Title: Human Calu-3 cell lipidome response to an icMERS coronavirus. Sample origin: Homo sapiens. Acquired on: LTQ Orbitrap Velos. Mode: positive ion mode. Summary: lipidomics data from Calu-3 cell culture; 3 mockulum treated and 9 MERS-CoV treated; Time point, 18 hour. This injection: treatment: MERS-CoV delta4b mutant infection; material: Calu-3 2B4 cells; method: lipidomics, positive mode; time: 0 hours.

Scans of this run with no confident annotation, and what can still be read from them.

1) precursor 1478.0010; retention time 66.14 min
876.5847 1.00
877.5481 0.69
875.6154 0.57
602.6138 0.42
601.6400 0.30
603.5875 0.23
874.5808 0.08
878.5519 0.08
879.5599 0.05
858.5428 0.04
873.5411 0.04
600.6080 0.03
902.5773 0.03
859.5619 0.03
Ion formula probably C81H148NaO17P2+. This scan alone may not settle the call. Much of the strong signal is not assigned to this ion.

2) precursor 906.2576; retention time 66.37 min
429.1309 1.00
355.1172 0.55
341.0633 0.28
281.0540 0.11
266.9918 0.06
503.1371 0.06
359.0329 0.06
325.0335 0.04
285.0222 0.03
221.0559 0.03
Likely siloxane background ion. This scan alone may not settle the call. Estimated probability 0.93.

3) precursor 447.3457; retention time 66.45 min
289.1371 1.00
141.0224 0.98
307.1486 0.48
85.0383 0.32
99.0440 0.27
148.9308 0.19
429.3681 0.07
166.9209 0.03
Ion formula probably C28H47O4+. This scan alone may not settle the call. Much of the strong signal is not assigned to this ion.
